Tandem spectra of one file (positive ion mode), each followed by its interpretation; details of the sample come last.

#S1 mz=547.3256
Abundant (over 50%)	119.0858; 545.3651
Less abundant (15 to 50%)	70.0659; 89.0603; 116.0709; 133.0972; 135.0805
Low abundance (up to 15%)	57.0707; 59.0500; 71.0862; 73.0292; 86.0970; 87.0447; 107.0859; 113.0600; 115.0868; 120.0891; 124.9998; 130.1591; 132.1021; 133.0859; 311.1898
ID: By mass alone: 133.0972 C5H13N2O2+, 132.1021 C6H14NO2+, 130.1591 C8H20N+, 119.0858 C9H11+, 116.0709 C5H10NO2+, 115.0868 C5H11N2O+, 113.0600 C6H9O2+, 107.0859 C8H11+, 89.0603 C4H9O2+, 87.0447 C4H7O2+, 86.0970 C5H12N+, 73.0292 C3H5O2+, 71.0862 C5H11+, 70.0659 C4H8N+, 59.0500 C3H7O+, 57.0707 C4H9+. Retention time: 23.8 min.

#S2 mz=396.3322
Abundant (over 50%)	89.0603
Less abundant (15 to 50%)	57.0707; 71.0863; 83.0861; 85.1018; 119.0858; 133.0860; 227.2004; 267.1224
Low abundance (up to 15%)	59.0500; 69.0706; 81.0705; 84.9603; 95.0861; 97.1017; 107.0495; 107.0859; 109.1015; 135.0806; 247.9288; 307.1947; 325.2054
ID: By mass alone: 119.0858 C9H11+, 109.1015 C8H13+, 107.0859 C8H11+, 107.0495 C7H7O+, 97.1017 C7H13+, 95.0861 C7H11+, 89.0603 C4H9O2+, 85.1018 C6H13+, 83.0861 C6H11+, 81.0705 C6H9+, 71.0863 C5H11+, 69.0706 C5H9+, 59.0500 C3H7O+, 57.0707 C4H9+. Retention time: 23.8 min.

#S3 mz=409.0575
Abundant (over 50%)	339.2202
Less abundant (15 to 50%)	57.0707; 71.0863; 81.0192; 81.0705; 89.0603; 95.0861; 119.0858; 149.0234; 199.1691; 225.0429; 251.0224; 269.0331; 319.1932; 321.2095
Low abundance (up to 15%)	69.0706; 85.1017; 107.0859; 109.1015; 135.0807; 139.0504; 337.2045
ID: By mass alone: 139.0504 C6H7N2O2+, 135.0807 C9H11O+, 119.0858 C9H11+, 109.1015 C8H13+, 107.0859 C8H11+, 95.0861 C7H11+, 89.0603 C4H9O2+, 85.1017 C6H13+, 81.0705 C6H9+, 71.0863 C5H11+, 69.0706 C5H9+, 57.0707 C4H9+. Retention time: 23.8 min.

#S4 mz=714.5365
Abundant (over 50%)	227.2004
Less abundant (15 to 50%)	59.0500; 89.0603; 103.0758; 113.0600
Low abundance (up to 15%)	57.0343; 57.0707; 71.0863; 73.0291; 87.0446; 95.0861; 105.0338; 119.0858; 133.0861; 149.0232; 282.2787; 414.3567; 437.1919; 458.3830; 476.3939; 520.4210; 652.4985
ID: By mass alone: 119.0858 C9H11+, 113.0600 C6H9O2+, 103.0758 C5H11O2+, 95.0861 C7H11+, 89.0603 C4H9O2+, 87.0446 C4H7O2+, 73.0291 C3H5O2+, 59.0500 C3H7O+, 57.0707 C4H9+, 57.0343 C3H5O+. Retention time: 23.8 min.

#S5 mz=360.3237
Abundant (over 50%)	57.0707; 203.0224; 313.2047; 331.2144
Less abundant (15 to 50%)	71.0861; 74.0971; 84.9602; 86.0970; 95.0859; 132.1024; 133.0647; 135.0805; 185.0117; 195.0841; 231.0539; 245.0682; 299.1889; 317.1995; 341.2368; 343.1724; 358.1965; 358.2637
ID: By mass alone: 132.1024 C6H14NO2+, 95.0859 C7H11+, 86.0970 C5H12N+, 74.0971 C4H12N+, 71.0861 C5H11+, 57.0707 C4H9+. Retention time: 23.8 min.

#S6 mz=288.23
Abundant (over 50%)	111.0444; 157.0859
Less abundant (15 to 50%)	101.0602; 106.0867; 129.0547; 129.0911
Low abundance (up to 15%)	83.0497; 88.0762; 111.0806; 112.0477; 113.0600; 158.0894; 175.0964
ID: By mass alone: 129.0547 C6H9O3+, 113.0600 C6H9O2+, 106.0867 C4H12NO2+, 101.0602 C5H9O2+, 88.0762 C4H10NO+, 83.0497 C5H7O+. Retention time: 23.8 min.

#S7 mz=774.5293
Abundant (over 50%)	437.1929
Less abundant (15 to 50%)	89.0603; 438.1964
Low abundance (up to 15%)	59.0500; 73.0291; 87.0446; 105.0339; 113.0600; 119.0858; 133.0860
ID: By mass alone: 119.0858 C9H11+, 113.0600 C6H9O2+, 89.0603 C4H9O2+, 87.0446 C4H7O2+, 59.0500 C3H7O+. Retention time: 23.8 min.

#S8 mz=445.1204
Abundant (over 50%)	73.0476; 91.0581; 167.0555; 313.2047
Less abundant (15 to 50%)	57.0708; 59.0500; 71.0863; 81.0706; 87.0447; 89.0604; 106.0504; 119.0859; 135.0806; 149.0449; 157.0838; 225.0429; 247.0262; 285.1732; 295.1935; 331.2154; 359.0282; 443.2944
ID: By mass alone: 135.0806 C9H11O+, 119.0859 C9H11+, 106.0504 C3H8NO3+, 89.0604 C4H9O2+, 87.0447 C4H7O2+, 81.0706 C6H9+, 71.0863 C5H11+, 59.0500 C3H7O+. Retention time: 23.8 min.

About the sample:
Sample origin: Theonella swinhoei
Acquired on: Q Exactive
Preparation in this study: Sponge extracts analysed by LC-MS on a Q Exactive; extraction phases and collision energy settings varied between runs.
Dataset: Theonella swinhoei (white chemotype)
